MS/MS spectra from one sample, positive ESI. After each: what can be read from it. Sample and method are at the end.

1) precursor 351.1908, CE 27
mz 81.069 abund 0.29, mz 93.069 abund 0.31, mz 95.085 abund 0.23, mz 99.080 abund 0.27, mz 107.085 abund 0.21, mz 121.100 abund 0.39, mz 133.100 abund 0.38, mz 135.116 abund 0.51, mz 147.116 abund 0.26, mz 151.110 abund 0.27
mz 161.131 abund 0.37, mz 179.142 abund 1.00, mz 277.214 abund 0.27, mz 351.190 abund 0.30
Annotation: Candidate ion formulas, none certain: C18H27N2O5+ (91% of fragment height). Retention time: 1.4 min.

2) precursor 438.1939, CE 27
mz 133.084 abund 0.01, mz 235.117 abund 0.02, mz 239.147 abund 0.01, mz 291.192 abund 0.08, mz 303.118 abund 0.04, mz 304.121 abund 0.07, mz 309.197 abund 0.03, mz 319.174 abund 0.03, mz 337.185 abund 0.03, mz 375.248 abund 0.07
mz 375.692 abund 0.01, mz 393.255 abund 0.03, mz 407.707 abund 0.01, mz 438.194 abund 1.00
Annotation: Neutral losses: C8H13NO5 to 235.117. Retention time: 1.5 min.

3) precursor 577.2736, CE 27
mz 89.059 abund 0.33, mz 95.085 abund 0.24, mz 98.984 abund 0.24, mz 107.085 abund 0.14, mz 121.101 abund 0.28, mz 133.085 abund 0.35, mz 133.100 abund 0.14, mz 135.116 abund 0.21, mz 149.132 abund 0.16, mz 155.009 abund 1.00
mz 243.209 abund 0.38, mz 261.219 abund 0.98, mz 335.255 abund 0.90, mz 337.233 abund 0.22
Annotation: Tentative composition C27H46O11P+. Retention time: 1.5 min.

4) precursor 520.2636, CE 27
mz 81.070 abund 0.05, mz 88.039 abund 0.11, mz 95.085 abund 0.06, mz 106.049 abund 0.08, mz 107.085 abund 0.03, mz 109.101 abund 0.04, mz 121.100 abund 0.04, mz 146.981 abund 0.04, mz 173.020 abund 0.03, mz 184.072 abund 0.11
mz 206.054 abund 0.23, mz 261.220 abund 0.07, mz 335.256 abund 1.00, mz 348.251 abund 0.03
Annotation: Tentatively the lipid LPS 18:3 (C24H42NO9P, [M+H]+). A better scan would help confirm this. Retention time: 1.5 min.

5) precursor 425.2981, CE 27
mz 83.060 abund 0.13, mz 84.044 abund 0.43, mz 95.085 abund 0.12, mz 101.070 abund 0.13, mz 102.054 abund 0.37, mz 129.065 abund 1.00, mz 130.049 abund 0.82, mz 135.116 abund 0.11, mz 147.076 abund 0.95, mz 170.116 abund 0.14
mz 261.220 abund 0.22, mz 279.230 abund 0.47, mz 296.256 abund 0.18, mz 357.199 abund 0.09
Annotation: Neutral losses: C5H7NO3 to 296.256. By mass alone: 102.054 C4H8NO2+, 101.070 C4H9N2O+. Retention time: 1.5 min.

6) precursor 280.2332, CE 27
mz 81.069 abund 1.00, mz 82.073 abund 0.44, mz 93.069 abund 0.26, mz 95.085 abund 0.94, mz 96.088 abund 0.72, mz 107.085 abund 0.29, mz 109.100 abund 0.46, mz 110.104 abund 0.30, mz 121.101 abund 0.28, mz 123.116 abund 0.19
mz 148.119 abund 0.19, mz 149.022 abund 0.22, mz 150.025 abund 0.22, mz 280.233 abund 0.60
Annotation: Tentative composition C18H31O2+. What was isolated is the M+1 isotope of that ion. Retention time: 1.5 min.

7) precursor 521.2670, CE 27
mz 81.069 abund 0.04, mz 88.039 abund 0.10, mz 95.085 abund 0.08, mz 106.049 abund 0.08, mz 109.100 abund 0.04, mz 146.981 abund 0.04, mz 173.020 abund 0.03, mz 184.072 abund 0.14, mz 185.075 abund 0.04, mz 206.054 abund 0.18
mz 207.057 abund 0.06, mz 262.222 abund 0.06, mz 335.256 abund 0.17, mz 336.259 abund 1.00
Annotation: Tentative composition C26H43NaO7P+. This ion alone may not settle the call. Retention time: 1.5 min.

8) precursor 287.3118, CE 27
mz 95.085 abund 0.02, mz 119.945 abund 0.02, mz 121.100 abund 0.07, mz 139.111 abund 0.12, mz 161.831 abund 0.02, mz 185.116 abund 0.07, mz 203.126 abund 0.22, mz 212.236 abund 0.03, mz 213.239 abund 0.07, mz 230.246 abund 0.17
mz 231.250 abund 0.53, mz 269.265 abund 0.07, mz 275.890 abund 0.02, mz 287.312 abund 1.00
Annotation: Neutral losses: C4H8 to 231.250. The ion is C18H40NO+. What was isolated is the M+1 isotope of that ion. Retention time: 1.5 min.

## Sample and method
Source: Helicoverpa armigera
Mass spectrometer: Thermo Fusion Tribrid Orbitrap
Study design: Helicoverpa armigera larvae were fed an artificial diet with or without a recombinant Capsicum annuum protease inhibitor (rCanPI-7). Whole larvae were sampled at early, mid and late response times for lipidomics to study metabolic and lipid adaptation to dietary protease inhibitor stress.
This injection: medium: artificial diet; method: positive mode; material: whole larvae; treatment: artificial diet (control); time: mid response (12-24 h)
Dataset: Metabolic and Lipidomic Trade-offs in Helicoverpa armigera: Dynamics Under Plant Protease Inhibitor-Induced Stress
